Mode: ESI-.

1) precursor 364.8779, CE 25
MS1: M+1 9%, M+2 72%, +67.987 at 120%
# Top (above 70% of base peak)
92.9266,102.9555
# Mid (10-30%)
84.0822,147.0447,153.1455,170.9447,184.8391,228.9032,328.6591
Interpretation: Likely inorganic or metal-containing ion. This scan alone may not settle the call. Eluted at 19.5 min.

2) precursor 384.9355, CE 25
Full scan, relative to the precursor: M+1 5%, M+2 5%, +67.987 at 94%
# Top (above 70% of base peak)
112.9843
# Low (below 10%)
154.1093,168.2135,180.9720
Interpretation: Likely salt cluster ion: C6H6O12Na5-. Eluted at 19.5 min.

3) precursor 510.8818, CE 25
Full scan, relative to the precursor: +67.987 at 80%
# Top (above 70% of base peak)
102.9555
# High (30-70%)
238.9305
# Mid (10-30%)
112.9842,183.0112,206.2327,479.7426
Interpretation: Likely inorganic or metal-containing ion. Eluted at 19.5 min.

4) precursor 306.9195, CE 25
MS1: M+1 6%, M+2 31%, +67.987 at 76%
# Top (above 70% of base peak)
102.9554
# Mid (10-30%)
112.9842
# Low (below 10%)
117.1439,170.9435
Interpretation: Likely inorganic or metal-containing ion. Eluted at 19.5 min.

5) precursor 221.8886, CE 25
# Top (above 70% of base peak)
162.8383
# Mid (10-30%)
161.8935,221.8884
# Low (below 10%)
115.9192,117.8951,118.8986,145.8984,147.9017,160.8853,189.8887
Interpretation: Likely inorganic or metal-containing ion. Eluted at 19.5 min.

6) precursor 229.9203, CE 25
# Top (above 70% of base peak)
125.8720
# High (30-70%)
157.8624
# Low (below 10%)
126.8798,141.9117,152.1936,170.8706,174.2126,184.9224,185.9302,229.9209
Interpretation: Likely inorganic or metal-containing ion. Eluted at 19.5 min.

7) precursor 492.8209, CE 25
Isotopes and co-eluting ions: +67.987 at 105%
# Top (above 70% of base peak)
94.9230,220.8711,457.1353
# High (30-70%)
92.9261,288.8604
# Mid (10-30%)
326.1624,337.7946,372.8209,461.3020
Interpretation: Likely inorganic or metal-containing ion. Eluted at 19.5 min.

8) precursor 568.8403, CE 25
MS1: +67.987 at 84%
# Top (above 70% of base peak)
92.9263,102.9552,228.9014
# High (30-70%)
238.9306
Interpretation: Likely inorganic or metal-containing ion. Eluted at 19.5 min.

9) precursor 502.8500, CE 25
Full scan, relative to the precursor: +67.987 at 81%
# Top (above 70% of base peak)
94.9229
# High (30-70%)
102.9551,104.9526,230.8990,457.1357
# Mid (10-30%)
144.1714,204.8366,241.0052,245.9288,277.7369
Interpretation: Likely inorganic or metal-containing ion. Eluted at 19.5 min.

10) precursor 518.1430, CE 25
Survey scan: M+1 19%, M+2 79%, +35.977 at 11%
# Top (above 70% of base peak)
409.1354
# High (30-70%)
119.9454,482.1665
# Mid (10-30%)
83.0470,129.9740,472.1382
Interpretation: Mass differences fit HCl to 482.1665, CH2O2 to 472.1382. Eluted at 19.5 min.

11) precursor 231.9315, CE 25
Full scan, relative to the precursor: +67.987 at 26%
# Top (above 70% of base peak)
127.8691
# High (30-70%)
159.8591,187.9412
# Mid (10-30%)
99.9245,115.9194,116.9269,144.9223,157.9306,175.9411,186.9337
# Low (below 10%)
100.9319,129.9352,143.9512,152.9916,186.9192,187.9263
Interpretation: Likely inorganic or metal-containing ion. Eluted at 19.5 min.

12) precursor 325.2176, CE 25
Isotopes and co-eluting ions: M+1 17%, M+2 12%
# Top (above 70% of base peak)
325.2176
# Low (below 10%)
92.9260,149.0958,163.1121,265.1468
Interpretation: Composition C22H29O2-; not identified further. This scan alone may not settle the call. Eluted at 19.5 min.

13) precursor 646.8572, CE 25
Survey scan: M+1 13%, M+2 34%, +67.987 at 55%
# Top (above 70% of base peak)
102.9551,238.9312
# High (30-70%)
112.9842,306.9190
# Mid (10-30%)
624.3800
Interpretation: Likely inorganic or metal-containing ion. Eluted at 19.5 min.

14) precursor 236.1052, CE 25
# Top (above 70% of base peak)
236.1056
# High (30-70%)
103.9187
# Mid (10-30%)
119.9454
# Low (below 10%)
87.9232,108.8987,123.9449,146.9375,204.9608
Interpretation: Likely inorganic or metal-containing ion. The spectrum may be mixed. Eluted at 19.5 min.

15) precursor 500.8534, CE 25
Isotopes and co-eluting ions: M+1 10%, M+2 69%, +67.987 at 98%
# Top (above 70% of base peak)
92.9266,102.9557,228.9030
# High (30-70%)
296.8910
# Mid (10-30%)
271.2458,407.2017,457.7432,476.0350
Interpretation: Likely inorganic or metal-containing ion. Eluted at 19.5 min.

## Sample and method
Species: Homo sapiens
MS platform: Thermo Q Exactive Orbitrap
Study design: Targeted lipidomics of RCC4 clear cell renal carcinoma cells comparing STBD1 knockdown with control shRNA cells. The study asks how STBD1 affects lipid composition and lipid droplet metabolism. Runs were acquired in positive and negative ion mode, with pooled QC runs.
Material: renal cancer cells
Genotype: STBD1 knockdown (shSTBD1)
Medium: DMEM with 10% fetal bovine serum
Method: negative ion mode
Strain: RCC4
Extract: methanol-chloroform lipid extraction
Dataset: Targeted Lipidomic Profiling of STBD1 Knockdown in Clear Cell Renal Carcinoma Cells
